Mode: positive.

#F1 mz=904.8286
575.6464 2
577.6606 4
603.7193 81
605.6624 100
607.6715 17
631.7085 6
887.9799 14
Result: Tentative composition C57H110NO6+. This scan alone may not settle the call. Observed at 1733 s.

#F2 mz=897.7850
95.0851 2 C7H11+
97.1009 1 C7H13+
109.1009 1 C8H13+
264.2680 2
265.2525 1 C18H33O+
577.5184 2 C37H69O4+
579.5330 1 C37H71O4+
591.5342 11 C38H71O4+
592.5378 3
593.5487 9 C38H73O4+
594.5529 3
599.4999 2 C37H68NaO4+
601.5158 1
605.5493 8 C39H73O4+
606.5529 3
607.5618 1
613.5150 12 C38H70NaO4+
614.5193 4
615.5309 8
616.5345 3
619.5648 3 C40H75O4+
620.5688 1
627.5306 9 C39H72NaO4+
628.5350 3
629.5439 1 C39H74NaO4+
641.5472 3 C40H74NaO4+
642.5493 1
897.7856 100 C56H106NaO6+ (precursor)
Result: Likely formula C56H106O6 ([M+Na]+, ion C56H106NaO6+). Class: Glycerolipids. (p = 0.82). Observed at 1746 s.

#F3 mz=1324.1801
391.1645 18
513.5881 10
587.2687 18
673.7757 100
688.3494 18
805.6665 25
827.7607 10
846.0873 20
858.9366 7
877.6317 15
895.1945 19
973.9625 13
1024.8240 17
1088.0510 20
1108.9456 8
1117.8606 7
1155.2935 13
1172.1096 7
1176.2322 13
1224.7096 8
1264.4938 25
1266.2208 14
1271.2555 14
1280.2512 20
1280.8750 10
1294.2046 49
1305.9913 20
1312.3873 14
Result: Tentative composition C90H156NaO4+. Another ion of the same compound would help confirm this. Observed at 1762 s.

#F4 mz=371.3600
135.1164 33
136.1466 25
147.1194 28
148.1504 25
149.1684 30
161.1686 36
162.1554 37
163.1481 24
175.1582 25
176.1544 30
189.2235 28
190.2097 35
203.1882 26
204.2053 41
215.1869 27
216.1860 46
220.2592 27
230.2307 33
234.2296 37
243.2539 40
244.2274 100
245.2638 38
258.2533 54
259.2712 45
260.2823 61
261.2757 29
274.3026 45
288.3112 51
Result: Fragments with one fitting formula: 163.1481 C12H19+, 135.1164 C10H15+. No formula scored well. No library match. Observed at 1767 s.

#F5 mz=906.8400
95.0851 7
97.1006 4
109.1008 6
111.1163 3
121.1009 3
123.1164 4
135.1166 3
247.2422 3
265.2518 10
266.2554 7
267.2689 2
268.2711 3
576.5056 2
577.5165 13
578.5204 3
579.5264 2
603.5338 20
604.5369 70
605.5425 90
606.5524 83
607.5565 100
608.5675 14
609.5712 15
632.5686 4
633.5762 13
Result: Tentative composition C57H110NO6+. The selected precursor is its M+2 isotope peak. Observed at 1733 s.

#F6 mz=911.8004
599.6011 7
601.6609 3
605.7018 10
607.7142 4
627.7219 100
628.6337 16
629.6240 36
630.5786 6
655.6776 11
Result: Composition C57H108NaO6+; not identified further. This scan alone may not settle the call. Observed at 1769 s.

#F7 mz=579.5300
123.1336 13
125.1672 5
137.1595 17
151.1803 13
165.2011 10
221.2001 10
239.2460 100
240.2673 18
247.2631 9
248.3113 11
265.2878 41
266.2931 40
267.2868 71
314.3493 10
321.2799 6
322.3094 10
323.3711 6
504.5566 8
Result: Composition C37H71O4+; not identified further. This scan alone may not settle the call. Observed at 1729 s.

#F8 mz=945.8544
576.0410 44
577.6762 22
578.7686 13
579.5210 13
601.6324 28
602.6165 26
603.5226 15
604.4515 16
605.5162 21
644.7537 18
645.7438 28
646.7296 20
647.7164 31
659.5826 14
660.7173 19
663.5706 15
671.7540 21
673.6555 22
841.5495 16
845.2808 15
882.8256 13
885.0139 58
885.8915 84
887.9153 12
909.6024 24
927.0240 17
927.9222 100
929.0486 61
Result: Tentative composition C59H113N2O6+. Another ion of the same compound would help confirm this. Observed at 1727 s.

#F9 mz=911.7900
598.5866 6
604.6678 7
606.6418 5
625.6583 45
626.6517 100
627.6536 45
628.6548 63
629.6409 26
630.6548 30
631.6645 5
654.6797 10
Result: Composition C57H106NaO6+; not identified further. The selected precursor is its M+2 isotope peak. Observed at 1741 s.

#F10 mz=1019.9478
95.0849 12 C7H11+
107.0849 4 C8H11+
109.1007 12 C8H13+
121.1007 7 C9H13+
123.1165 7 C9H15+
135.1164 12 C10H15+
147.1166 13 C11H15+
149.1321 10 C11H17+
161.1320 16 C12H17+
163.1475 6 C12H19+
175.1475 9 C13H19+
189.1634 4 C14H21+
203.1786 4 C15H23+
205.1946 4 C15H25+
215.1787 5 C16H23+
233.2254 4 C17H29+
243.2097 5 C18H27+
247.2414 5 C18H31+
257.2249 4 C19H29+
259.2416 5 C19H31+
287.2720 5 C21H35+
367.3331 4
369.3505 42 C27H45+
689.6219 8 C48H81O2+
697.6647 6 C51H85+
737.6934 13 C54H89+
743.6667 7 C52H87O2+
1019.9478 100 C72H123O2+ (precursor)
Result: Likely formula C72H122O2 ([M+H]+, ion C72H123O2+). This scan alone may not settle the call. (p = 0.71). Observed at 1761 s.
Candidates for C72H122O2 [M+H]+, with the chance of each: CC(C)CCCC(C)C1CCC2C3CC=C4CC(CCCCCCCCC=CCCCCCCCC(=O)OC5CCC6(C)C(=CCC7C6CCC6(C)C(C(C)CCCC(C)C)CCC76)C5)CCC4(C)C3CCC12C 25%; something else 75%

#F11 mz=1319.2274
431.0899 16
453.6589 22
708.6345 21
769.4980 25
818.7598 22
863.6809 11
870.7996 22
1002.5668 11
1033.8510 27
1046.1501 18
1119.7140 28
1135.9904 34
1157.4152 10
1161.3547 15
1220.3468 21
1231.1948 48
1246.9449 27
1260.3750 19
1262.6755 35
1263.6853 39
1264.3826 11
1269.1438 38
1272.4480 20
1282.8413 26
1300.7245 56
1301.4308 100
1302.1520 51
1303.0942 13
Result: Composition C90H160NO4+; not identified further. Another ion of the same compound would help confirm this. Observed at 1760 s.

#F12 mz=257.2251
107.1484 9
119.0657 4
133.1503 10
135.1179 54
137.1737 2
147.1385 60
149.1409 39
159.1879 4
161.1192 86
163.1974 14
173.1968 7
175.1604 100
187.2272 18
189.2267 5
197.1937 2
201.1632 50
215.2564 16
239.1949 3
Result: Composition C19H29+; not identified further. This scan alone may not settle the call. Some main peaks are unassigned, so the spectrum may be mixed. Observed at 1764 s.

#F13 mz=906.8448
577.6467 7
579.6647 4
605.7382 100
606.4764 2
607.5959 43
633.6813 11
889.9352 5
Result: Composition C57H112NO6+; not identified further. This scan alone may not settle the call. Observed at 1769 s.

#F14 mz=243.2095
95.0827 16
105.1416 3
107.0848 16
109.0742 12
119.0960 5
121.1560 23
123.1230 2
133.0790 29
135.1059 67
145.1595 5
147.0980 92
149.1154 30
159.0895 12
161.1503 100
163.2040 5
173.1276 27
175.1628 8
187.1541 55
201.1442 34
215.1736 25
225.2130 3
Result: Composition C18H27+; not identified further. This scan alone may not settle the call. Some main peaks are unassigned, so the spectrum may be mixed. Observed at 1763 s.

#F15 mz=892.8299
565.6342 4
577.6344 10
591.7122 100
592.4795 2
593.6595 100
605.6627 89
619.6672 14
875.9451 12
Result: Composition C56H110NO6+; not identified further. This scan alone may not settle the call. Observed at 1740 s.

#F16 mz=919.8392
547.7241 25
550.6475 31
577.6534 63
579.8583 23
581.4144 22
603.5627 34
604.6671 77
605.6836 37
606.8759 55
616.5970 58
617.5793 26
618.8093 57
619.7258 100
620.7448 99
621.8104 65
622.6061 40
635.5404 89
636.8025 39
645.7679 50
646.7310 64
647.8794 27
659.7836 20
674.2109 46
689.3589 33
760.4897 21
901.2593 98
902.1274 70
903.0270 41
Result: Tentative composition C57H111N2O6+. Another ion of the same compound would help confirm this. Observed at 1729 s.

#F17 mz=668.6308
283.2809 39
311.3588 38
369.3700 100 C24H49O2+
536.4156 2
608.5948 4
610.1527 3
633.3483 2
650.8046 15
651.7448 9
Result: [M+NH4]+ of CE 18:1, C45H78O2. This scan alone may not settle the call. (p = 0.93). Observed at 1760 s.

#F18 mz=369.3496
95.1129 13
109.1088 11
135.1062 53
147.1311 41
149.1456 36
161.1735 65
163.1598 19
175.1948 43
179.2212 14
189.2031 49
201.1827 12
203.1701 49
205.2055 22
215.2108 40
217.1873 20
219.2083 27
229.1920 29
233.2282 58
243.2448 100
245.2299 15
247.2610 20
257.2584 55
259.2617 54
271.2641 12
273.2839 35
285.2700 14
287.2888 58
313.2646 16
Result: Tentative composition C27H45+. This scan alone may not settle the call. Some main peaks are unassigned, so the spectrum may be mixed. Observed at 1758 s.

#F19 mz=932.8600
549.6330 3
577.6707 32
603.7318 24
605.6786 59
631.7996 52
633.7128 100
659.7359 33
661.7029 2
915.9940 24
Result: Tentative composition C59H114NO6+. Observed at 1767 s.

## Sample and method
Sample origin: Homo sapiens
Mass spectrometer: LTQ Velos ETD
Method: LC-MS/MS lipidomics, positive mode
Material: blood plasma
Data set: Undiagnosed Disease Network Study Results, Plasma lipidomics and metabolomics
